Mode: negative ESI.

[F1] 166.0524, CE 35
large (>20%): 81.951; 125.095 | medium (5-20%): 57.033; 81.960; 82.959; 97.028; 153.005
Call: Likely inorganic or metal-containing ion. Confidence 0.80. It comes off at 120 s.

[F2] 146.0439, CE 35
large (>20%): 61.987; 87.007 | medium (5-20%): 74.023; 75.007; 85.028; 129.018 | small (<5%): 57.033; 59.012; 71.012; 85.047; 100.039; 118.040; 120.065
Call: The ion is C5H8NO4-. A better scan would help confirm this. Much of the strong signal is not assigned to this ion. It comes off at 277 s.

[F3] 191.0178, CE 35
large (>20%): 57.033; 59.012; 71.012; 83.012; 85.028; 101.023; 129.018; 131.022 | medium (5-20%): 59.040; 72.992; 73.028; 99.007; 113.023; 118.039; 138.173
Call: The ion is C6H7O7-. A better scan would help confirm this. Much of the strong signal is not assigned to this ion. It comes off at 296 s.

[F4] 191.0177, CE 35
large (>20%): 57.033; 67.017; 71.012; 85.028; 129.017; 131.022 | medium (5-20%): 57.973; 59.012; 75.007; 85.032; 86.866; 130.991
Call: Ion formula probably C6H7O7-. A better scan would help confirm this. Much of the strong signal is not assigned to this ion. It comes off at 322 s.

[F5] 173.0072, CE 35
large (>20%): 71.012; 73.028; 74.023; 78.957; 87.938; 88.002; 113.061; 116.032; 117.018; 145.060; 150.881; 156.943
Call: The ion is C6H5O6-. A better scan would help confirm this. Much of the strong signal is not assigned to this ion. The spectrum may be mixed. It comes off at 347 s.

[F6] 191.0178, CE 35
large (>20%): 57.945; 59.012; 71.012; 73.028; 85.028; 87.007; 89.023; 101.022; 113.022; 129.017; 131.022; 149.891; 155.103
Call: Ion formula probably C6H7O7-. A better scan would help confirm this. Much of the strong signal is not assigned to this ion. It comes off at 365 s.

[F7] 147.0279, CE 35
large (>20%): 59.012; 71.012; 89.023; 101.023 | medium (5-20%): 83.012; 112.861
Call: Ion formula probably C5H7O5-. Much of the strong signal is not assigned to this ion. It comes off at 375 s.

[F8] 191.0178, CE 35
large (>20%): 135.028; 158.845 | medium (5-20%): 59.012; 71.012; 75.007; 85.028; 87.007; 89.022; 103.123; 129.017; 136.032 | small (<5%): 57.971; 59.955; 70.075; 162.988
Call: Ion formula probably C6H7O7-. A better scan would help confirm this. Much of the strong signal is not assigned to this ion. It comes off at 391 s.

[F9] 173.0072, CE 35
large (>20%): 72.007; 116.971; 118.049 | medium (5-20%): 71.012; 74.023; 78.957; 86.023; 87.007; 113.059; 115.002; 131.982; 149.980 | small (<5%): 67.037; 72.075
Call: The ion is C6H5O6-. A better scan would help confirm this. Much of the strong signal is not assigned to this ion. It comes off at 400 s.

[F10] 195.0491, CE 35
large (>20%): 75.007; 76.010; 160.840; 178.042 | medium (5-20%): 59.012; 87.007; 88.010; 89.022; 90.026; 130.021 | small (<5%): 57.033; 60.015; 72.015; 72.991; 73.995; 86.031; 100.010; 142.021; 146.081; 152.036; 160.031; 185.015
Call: The ion is C6H11O7-. Much of the strong signal is not assigned to this ion. It comes off at 403 s.

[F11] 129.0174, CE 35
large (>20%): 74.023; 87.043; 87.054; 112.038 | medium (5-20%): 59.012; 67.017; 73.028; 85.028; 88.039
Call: Mass differences fit CO2 to 85.028. Formula: undetermined. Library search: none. It comes off at 406 s.

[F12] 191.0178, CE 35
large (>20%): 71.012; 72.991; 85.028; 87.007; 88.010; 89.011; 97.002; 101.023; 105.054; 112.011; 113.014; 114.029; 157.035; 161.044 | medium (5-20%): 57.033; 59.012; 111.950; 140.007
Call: The ion is C6H7O7-. A better scan would help confirm this. Much of the strong signal is not assigned to this ion. It comes off at 416 s.

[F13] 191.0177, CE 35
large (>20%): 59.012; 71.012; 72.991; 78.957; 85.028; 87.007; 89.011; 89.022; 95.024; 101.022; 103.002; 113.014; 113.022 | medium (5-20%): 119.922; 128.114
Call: Likely formula C6H8O7 ([M-H]-, ion C6H7O7-). Much of the strong signal is not assigned to this ion. It comes off at 439 s.

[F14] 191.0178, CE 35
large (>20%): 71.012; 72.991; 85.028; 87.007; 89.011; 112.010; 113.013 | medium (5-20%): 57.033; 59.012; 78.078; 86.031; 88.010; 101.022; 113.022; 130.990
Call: Ion formula probably C6H7O7-. Much of the strong signal is not assigned to this ion. It comes off at 464 s.

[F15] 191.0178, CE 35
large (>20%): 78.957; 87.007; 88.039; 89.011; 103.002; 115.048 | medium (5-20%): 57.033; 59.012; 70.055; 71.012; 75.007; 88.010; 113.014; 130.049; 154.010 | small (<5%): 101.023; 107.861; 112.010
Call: The ion is C6H7O7-. A better scan would help confirm this. Much of the strong signal is not assigned to this ion. It comes off at 497 s.

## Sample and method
Source: Mus musculus
Mass spectrometer: Thermo Q Exactive Orbitrap
Preparation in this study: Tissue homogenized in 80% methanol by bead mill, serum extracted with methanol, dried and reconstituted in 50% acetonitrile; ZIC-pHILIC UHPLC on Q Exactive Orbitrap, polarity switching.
Material: fetal brain
Time: embryonic day 18
Health: diabetic pregnancy (hyperglycemic)
Genotype: Akita diabetic dam
Treatment: 13C-glucose infusion of dam for 3 hours
Project: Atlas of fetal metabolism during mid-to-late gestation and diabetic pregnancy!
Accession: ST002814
